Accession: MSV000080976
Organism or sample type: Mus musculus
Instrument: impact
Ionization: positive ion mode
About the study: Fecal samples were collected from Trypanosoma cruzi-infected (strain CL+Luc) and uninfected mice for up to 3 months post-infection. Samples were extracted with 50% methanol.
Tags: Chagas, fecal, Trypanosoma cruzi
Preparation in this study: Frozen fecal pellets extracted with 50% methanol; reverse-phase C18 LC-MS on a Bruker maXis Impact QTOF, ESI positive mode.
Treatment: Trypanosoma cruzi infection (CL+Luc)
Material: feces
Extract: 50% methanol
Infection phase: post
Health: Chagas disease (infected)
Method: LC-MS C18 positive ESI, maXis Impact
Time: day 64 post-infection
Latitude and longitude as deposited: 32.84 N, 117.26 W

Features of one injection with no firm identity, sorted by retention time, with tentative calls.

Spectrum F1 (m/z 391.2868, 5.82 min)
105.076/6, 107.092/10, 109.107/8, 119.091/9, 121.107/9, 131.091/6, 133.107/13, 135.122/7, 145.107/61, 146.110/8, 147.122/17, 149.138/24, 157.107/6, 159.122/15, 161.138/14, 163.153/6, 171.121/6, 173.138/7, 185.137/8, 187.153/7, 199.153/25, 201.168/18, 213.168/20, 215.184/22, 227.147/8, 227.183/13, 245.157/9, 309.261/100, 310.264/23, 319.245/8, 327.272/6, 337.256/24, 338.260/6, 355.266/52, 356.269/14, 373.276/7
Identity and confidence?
Composition C24H39O4+; not identified further. A better scan would help confirm this. Some main peaks are unassigned, so the spectrum may be mixed.

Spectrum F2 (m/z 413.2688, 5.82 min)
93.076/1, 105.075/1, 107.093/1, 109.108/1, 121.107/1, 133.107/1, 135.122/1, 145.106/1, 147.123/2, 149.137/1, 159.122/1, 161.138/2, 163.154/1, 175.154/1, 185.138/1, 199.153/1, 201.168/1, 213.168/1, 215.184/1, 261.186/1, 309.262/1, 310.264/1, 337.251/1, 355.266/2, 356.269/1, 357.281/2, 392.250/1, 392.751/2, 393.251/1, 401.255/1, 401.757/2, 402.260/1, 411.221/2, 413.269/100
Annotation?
Tentative composition C24H38NaO4+. A better scan would help confirm this.

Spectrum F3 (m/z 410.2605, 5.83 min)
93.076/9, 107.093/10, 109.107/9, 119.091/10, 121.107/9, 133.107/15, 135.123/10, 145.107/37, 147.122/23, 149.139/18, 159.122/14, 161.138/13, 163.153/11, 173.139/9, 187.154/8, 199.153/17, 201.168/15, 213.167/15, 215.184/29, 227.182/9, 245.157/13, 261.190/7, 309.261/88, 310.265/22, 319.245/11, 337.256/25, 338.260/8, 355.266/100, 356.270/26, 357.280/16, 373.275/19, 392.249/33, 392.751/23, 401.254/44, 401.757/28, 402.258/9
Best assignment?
Losses from the precursor: H2O to 392.249. Low-mass fragments fit 149.139 C5H17N4O+. Formula: undetermined. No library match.

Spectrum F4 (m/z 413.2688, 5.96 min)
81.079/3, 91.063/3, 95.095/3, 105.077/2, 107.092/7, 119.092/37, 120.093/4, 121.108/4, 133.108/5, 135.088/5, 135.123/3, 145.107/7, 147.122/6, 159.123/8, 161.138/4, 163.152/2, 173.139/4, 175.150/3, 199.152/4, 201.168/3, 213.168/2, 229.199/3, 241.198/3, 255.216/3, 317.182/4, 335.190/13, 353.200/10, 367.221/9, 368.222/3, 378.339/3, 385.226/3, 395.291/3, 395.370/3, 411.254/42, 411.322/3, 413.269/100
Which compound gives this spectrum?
C24H38NaO4+; most likely C24H38O4 as [M+Na]+. No structure assigned.

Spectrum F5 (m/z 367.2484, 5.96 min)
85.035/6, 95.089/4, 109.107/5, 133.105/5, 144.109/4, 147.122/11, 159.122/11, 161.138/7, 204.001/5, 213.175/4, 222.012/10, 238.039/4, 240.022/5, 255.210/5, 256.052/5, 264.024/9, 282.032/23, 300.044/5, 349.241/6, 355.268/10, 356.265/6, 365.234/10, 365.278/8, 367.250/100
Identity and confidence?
Tentative composition C21H35O5+. A better scan would help confirm this.

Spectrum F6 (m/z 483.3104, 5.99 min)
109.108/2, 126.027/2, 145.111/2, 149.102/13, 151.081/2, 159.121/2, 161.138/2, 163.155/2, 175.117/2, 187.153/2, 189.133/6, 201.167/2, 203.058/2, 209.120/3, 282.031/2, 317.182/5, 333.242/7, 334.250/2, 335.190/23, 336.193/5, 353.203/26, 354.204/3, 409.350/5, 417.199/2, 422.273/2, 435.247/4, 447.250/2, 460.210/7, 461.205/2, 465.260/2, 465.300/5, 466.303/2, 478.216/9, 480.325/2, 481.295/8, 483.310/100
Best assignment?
Losses from the precursor: H2O to 465.300. Low-mass fragments fit 163.155 C6H19N4O+. Formula: undetermined. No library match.

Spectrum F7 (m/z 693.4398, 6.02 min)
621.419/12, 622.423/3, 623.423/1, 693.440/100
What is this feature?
C33H66NaO13+; most likely C33H66O13 as [M+Na]+. No structure assigned. Another ion of the same compound would help confirm this. Estimated probability 0.83.

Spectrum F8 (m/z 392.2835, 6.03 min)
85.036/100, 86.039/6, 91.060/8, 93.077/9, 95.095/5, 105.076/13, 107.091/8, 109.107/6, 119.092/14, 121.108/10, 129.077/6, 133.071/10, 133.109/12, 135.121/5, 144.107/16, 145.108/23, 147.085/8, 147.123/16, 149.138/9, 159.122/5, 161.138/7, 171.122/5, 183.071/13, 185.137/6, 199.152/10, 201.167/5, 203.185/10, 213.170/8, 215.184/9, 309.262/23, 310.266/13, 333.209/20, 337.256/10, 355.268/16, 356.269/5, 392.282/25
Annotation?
Tentative composition C23H38NO4+. A better scan would help confirm this.

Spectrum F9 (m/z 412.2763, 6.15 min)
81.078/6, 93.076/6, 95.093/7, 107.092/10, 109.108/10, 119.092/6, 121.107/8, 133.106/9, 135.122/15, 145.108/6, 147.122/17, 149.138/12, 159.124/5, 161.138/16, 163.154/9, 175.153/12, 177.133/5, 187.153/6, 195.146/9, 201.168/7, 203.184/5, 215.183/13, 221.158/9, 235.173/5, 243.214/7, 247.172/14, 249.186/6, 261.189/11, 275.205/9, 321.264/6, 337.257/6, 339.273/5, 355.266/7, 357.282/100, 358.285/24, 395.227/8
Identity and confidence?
Low-mass fragments fit 159.124 C6H15N4O+, 145.108 C5H13N4O+. Formula: undetermined. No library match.

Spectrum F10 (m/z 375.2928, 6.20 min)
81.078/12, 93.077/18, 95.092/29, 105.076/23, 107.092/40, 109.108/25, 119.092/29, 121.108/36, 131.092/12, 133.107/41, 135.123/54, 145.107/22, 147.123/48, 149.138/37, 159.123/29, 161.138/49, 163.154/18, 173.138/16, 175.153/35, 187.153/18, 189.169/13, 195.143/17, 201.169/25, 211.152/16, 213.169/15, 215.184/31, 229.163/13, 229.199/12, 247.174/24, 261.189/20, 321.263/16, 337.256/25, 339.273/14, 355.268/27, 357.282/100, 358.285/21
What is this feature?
Composition C24H39O3+; not identified further. Some main peaks are unassigned, so the spectrum may be mixed.

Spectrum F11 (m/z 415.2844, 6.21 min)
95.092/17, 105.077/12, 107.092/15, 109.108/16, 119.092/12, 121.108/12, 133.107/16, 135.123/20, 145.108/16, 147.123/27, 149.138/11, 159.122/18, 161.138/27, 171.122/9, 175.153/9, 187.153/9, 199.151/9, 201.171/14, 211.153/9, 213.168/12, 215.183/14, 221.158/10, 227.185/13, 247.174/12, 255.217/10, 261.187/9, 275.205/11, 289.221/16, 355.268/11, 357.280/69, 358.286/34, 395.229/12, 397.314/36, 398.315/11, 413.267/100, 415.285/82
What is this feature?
Tentative composition C24H40NaO4+.

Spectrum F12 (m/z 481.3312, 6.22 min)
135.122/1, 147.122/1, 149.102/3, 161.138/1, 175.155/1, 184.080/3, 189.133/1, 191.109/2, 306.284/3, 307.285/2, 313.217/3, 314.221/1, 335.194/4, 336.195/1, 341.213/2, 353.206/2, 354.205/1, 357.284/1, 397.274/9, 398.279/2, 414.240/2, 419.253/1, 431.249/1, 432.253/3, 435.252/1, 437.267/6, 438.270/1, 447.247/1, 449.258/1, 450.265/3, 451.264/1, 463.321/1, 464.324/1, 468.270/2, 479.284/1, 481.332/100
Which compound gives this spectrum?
Losses from the precursor: H2O to 463.321. Formula: undetermined. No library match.

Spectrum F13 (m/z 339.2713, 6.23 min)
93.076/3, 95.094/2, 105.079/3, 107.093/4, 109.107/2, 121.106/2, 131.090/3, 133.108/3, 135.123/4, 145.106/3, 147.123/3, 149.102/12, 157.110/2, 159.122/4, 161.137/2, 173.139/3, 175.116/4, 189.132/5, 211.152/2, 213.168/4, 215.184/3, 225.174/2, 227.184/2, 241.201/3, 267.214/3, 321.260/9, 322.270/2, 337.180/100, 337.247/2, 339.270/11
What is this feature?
Tentative composition C24H35O+. A better scan would help confirm this. Some main peaks are unassigned, so the spectrum may be mixed.

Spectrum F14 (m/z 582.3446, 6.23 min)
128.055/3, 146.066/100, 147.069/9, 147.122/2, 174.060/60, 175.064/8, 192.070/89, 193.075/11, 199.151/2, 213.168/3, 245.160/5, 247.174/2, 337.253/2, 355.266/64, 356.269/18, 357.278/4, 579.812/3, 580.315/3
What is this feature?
Composition C34H48NO7+; not identified further. A better scan would help confirm this.

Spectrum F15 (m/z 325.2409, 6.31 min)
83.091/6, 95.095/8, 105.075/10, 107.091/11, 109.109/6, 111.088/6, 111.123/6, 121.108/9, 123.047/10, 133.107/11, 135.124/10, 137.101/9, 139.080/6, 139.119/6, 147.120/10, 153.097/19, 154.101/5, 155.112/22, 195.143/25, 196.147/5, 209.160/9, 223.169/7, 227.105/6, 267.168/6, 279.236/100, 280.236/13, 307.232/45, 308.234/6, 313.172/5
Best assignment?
Tentative composition C19H33O4+. A better scan would help confirm this.

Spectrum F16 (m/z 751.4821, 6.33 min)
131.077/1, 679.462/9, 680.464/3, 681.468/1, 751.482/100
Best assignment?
Tentative composition C36H72NaO14+. Another ion of the same compound would help confirm this. Estimated probability 0.78.
